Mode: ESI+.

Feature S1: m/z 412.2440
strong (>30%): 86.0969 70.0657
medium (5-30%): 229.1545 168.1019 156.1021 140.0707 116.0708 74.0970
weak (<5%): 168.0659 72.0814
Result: [M+H]+ of C20H33N3O6; a weak lead is CCCNC(=O)C1OC1C(=O)NC(C(=O)N1CCCC1C(=O)OCC)C(C)CC or something close to it. Retention time: 3.8 min.
Assigned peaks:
- 229.1545 = C11H21N2O3+ (loss of C9H13NO3)
- 168.1019 = C9H14NO2+
- 168.0659 = C8H10NO3+
- 156.1021 = C8H14NO2+
- 140.0707 = C7H10NO2+
- 116.0708 = C5H10NO2+
- 86.0969 = C5H12N+
- 74.0970 = C4H12N+
- 70.0657 = C4H8N+

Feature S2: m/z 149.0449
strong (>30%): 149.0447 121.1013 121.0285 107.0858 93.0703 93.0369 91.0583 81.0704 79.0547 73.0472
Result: Tentative composition C5H9O5+. This scan alone may not settle the call. Some main peaks are unassigned, so the spectrum may be mixed. Retention time: 3.8 min.

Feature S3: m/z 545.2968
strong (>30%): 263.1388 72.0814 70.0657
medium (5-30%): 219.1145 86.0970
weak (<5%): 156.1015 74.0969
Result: Tentative composition C28H41N4O7+. Retention time: 3.8 min.
Assigned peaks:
- 263.1388 = C14H19N2O3+
- 86.0970 = C5H12N+
- 72.0814 = C4H10N+
- 70.0657 = C4H8N+

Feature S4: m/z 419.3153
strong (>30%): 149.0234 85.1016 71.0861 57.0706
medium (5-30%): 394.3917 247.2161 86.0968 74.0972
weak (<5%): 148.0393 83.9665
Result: Likely formula C26H42O4 ([M+H]+, ion C26H43O4+). Likely class: Benzene and substituted derivatives. Retention time: 3.9 min.
Assigned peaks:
- 149.0234 = C8H5O3+
- 85.1016 = C6H13+
- 71.0861 = C5H11+
- 57.0706 = C4H9+
Possible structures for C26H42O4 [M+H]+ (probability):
- Diisononyl phthalate, CC(C)CCCCCCOC(=O)c1ccccc1C(=O)OCCCCCCC(C)C 0.30
- Bis(3,5,5-trimethylhexyl) phthalate, CC(CCOC(=O)c1ccccc1C(=O)OCCC(C)CC(C)(C)C)CC(C)(C)C 0.05
- bis(2,4-dimethylheptyl) benzene-1,2-dicarboxylate, CCCC(C)CC(C)COC(=O)c1ccccc1C(=O)OCC(C)CC(C)CCC 0.03
- something else 0.62

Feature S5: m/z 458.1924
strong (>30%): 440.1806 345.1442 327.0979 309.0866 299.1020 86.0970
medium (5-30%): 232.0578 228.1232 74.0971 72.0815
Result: Small ions: 86.0970 C5H12N+, 74.0971 C4H12N+. No confident formula. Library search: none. Retention time: 3.9 min.

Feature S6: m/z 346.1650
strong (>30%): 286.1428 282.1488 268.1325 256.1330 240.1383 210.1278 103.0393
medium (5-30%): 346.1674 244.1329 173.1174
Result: Likely formula C19H23NO5 ([M+H]+, ion C19H24NO5+). Retention time: 3.9 min.
Assigned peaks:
- 346.1674 = precursor
- 282.1488 = C18H20NO2+ (loss of CH2O2 + H2O)
- 256.1330 = C16H18NO2+ (loss of C3H6O3)
- 244.1329 = C15H18NO2+ (loss of C4H6O3)
- 240.1383 = C16H18NO+ (loss of C3H6O4)
- 210.1278 = C15H16N+ (loss of C4H8O5)
- 173.1174 = C9H17O3+ (loss of C10H7NO2)
- 103.0393 = C4H7O3+

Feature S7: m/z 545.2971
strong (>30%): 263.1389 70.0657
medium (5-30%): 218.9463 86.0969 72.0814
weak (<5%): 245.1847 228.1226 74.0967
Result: Tentative composition C28H41N4O7+. Retention time: 3.9 min.
Assigned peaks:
- 263.1389 = C14H19N2O3+
- 86.0969 = C5H12N+
- 72.0814 = C4H10N+
- 70.0657 = C4H8N+

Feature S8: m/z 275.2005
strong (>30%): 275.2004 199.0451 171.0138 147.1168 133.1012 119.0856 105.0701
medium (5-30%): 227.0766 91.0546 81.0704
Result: Composition C18H27O2+; not identified further. Likely class: Fatty Acyls. Retention time: 4.0 min.
Assigned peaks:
- 275.2004 = precursor
- 147.1168 = C11H15+ (loss of C7H12O2)
- 133.1012 = C10H13+ (loss of C8H14O2)
- 119.0856 = C9H11+ (loss of C9H16O2)
- 105.0701 = C8H9+ (loss of C10H18O2)
- 91.0546 = C7H7+ (loss of C11H20O2)
- 81.0704 = C6H9+ (loss of C12H18O2)

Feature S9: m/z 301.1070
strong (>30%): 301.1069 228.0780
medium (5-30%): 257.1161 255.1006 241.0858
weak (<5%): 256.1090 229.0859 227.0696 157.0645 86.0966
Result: Likely formula C17H16O5 ([M+H]+, ion C17H17O5+). Retention time: 4.0 min.
Assigned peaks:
- 301.1069 = precursor
- 241.0858 = C15H13O3+ (loss of C2H4O2)
- 229.0859 = C14H13O3+ (loss of C3H4O2)
- 228.0780 = C14H12O3+•

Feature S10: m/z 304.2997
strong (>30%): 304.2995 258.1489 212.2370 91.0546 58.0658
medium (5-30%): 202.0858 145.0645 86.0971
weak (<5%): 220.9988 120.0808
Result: Composition C21H38N+; not identified further. Likely class: Benzene and substituted derivatives. This scan alone may not settle the call. Retention time: 4.0 min.
Assigned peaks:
- 304.2995 = precursor
- 212.2370 = C14H30N+ (loss of C7H8)
- 120.0808 = C8H10N+ (loss of C13H28)
- 91.0546 = C7H7+
- 86.0971 = C5H12N+
- 58.0658 = C3H8N+

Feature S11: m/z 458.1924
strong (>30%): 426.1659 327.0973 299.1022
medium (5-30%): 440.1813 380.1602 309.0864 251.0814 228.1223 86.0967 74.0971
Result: Composition C23H28N3O7+; not identified further. This scan alone may not settle the call. Retention time: 4.0 min.

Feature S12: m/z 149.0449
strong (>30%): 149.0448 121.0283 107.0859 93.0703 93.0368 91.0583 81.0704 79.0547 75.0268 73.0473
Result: Small ions: 79.0547 C6H7+. No confident formula. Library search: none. Retention time: 4.0 min.

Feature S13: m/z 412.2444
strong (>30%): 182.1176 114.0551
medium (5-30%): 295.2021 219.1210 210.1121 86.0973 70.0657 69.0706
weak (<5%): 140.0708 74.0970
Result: Likely formula C20H33N3O6 ([M+H]+, ion C20H34N3O6+). This scan alone may not settle the call. Retention time: 4.0 min.
Assigned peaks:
- 295.2021 = C16H27N2O3+ (loss of C4H7NO3)
- 210.1121 = C11H16NO3+
- 182.1176 = C10H16NO2+
- 140.0708 = C7H10NO2+
- 114.0551 = C5H8NO2+
- 86.0973 = C5H12N+
- 74.0970 = C4H12N+
- 70.0657 = C4H8N+
- 69.0706 = C5H9+

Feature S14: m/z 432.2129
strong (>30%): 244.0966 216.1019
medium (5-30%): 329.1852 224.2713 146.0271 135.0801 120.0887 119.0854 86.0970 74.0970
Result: Tentative composition C22H30N3O6+. Retention time: 4.0 min.
Assigned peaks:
- 244.0966 = C14H14NO3+ (loss of C8H16N2O3)
- 216.1019 = C13H14NO2+
- 135.0801 = C9H11O+
- 119.0854 = C9H11+
- 86.0970 = C5H12N+
- 74.0970 = C4H12N+

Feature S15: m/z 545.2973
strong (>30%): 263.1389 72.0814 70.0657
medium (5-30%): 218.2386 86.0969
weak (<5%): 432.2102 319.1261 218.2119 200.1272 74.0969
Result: Tentative composition C28H41N4O7+. Retention time: 4.0 min.
Assigned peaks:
- 263.1389 = C14H19N2O3+
- 218.2119 = C12H28NO2+
- 86.0969 = C5H12N+
- 74.0969 = C4H12N+
- 72.0814 = C4H10N+
- 70.0657 = C4H8N+

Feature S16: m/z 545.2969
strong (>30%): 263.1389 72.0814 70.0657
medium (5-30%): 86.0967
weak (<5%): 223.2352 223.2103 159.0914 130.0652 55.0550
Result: Tentative composition C28H41N4O7+. Retention time: 4.1 min.
Assigned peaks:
- 263.1389 = C14H19N2O3+
- 86.0967 = C5H12N+
- 72.0814 = C4H10N+
- 70.0657 = C4H8N+

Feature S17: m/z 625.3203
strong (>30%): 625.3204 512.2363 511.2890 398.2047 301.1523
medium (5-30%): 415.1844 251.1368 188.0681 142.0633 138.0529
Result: Likely formula C31H46N4O8 ([M+Na]+, ion C31H46N4NaO8+). Retention time: 4.2 min.
Assigned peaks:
- 625.3204 = precursor
- 511.2890 = C26H40N4NaO5+ (loss of C5H6O3)
- 398.2047 = C19H30N2O7+•
- 251.1368 = C11H20N2NaO3+
- 188.0681 = C9H11NNaO2+
- 142.0633 = C8H9NNa+
- 138.0529 = C5H9NNaO2+

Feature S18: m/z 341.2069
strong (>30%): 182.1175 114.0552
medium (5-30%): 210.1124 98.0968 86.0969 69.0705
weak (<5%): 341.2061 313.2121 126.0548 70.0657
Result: Likely formula C17H28N2O5 ([M+H]+, ion C17H29N2O5+). Retention time: 4.2 min.
Assigned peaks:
- 341.2061 = precursor
- 210.1124 = C11H16NO3+ (loss of C6H13NO2)
- 182.1175 = C10H16NO2+ (loss of C7H13NO3)
- 114.0552 = C5H8NO2+
- 98.0968 = C6H12N+
- 86.0969 = C5H12N+
- 69.0705 = C5H9+

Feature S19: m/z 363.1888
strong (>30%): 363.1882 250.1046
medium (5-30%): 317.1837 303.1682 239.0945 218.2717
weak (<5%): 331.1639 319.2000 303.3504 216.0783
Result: Tentative composition C17H28N2NaO5+. Retention time: 4.2 min.

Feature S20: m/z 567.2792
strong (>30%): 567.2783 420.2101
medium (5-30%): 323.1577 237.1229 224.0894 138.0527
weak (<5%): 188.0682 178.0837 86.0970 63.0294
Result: Likely formula C28H40N4O7 ([M+Na]+, ion C28H40N4NaO7+). Retention time: 4.2 min.

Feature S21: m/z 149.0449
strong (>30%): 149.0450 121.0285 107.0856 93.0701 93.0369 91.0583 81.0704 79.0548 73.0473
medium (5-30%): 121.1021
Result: Small ions: 79.0548 C6H7+. No confident formula. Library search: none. Retention time: 4.2 min.

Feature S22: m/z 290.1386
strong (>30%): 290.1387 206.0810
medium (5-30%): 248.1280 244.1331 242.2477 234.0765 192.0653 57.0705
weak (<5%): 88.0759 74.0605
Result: Likely formula C16H19NO4 ([M+H]+, ion C16H20NO4+). Retention time: 4.2 min.
Assigned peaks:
- 290.1387 = precursor
- 248.1280 = C14H18NO3+ (loss of C2H2O)
- 244.1331 = C15H18NO2+ (loss of CH2O2)
- 234.0765 = C12H12NO4+ (loss of C4H8)
- 206.0810 = C11H12NO3+ (loss of C5H8O)
- 192.0653 = C10H10NO3+ (loss of C6H10O)
- 88.0759 = C4H10NO+
- 74.0605 = C3H8NO+
- 57.0705 = C4H9+

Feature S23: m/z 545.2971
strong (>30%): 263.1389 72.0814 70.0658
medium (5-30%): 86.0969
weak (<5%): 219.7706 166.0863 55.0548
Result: Tentative composition C28H41N4O7+. Retention time: 4.2 min.
Assigned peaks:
- 263.1389 = C14H19N2O3+
- 86.0969 = C5H12N+
- 72.0814 = C4H10N+
- 70.0658 = C4H8N+

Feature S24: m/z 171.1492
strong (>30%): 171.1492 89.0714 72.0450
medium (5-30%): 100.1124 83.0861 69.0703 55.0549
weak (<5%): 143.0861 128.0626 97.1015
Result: Likely formula C9H18N2O ([M+H]+, ion C9H19N2O+). Retention time: 4.2 min.
Assigned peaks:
- 171.1492 = precursor
- 100.1124 = C6H14N+ (loss of C3H5NO)
- 89.0714 = C3H9N2O+ (loss of C6H10)
- 83.0861 = C6H11+ (loss of C3H8N2O)
- 72.0450 = C3H6NO+ (loss of C6H13N)
- 69.0703 = C5H9+ (loss of C4H10N2O)
- 55.0549 = C4H7+ (loss of C5H12N2O)
Possible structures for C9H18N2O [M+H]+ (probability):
- 3-Cyclohexyl-1,1-dimethylurea, CN(C)C(=O)NC1CCCCC1 0.28
- something else 0.72

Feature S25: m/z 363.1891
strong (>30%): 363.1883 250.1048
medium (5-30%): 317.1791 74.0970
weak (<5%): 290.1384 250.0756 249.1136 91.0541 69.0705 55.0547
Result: Likely formula C17H28N2O5 ([M+Na]+, ion C17H28N2NaO5+). Retention time: 4.3 min.
Assigned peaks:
- 363.1883 = precursor
- 250.1048 = C11H17NNaO4+ (loss of C6H11NO)
- 74.0970 = C4H12N+
Possible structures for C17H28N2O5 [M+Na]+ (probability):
- Perindoprilat, CCCC(NC(C)C(=O)N1C(C(=O)O)CC2CCCCC21)C(=O)O 0.28
- something else 0.72

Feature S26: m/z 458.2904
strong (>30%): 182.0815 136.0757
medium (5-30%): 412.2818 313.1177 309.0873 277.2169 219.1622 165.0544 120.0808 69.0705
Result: Likely formula C27H39NO5 ([M+H]+, ion C27H40NO5+). Likely class: Carboxylic acids and derivatives. Retention time: 4.3 min.
Assigned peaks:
- 277.2169 = C18H29O2+ (loss of C9H11NO3)
- 219.1622 = C14H21NO+•
- 182.0815 = C9H12NO3+
- 165.0544 = C9H9O3+
- 136.0757 = C8H10NO+
- 120.0808 = C8H10N+
- 69.0705 = C5H9+

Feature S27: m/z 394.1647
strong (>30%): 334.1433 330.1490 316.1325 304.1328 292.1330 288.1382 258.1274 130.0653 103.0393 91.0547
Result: Likely formula C23H23NO5 ([M+H]+, ion C23H24NO5+). Retention time: 4.4 min.
Assigned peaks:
- 330.1490 = C22H20NO2+ (loss of CH2O2 + H2O)
- 292.1330 = C19H18NO2+ (loss of C4H6O3)
- 288.1382 = C20H18NO+ (loss of C3H6O4)
- 130.0653 = C9H8N+
- 103.0393 = C4H7O3+
- 91.0547 = C7H7+

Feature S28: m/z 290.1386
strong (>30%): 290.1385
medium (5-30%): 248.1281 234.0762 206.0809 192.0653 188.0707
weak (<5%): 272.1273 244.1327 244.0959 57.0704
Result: Likely formula C16H19NO4 ([M+H]+, ion C16H20NO4+). Retention time: 4.4 min.
Assigned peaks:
- 290.1385 = precursor
- 248.1281 = C14H18NO3+ (loss of C2H2O)
- 234.0762 = C12H12NO4+ (loss of C4H8)
- 206.0809 = C11H12NO3+ (loss of C5H8O)
- 192.0653 = C10H10NO3+ (loss of C6H10O)
- 188.0707 = C11H10NO2+ (loss of C5H10O2)
- 57.0704 = C4H9+

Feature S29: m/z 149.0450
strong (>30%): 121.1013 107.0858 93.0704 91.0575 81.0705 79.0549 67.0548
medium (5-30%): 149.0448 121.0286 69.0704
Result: Small ions: 79.0549 C6H7+. No confident formula. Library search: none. Retention time: 4.4 min.

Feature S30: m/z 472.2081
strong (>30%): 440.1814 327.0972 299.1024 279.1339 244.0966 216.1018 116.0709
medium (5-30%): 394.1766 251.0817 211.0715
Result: Likely formula C24H29N3O7 ([M+H]+, ion C24H30N3O7+). Retention time: 4.4 min.
Assigned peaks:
- 394.1766 = C22H24N3O4+ (loss of C2H6O3)
- 279.1339 = C14H19N2O4+ (loss of C10H11NO3)
- 251.0817 = C15H11N2O2+
- 244.0966 = C14H14NO3+
- 216.1018 = C13H14NO2+
- 211.0715 = C9H11N2O4+
- 116.0709 = C5H10NO2+

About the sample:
Listed for the study as a whole: Botrytis cinerea, Bacillus subtilis
Instrument: Q Exactive HF
Method: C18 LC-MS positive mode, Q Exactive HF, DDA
Project: Botrytis-Bacillus - Interaction
Keywords: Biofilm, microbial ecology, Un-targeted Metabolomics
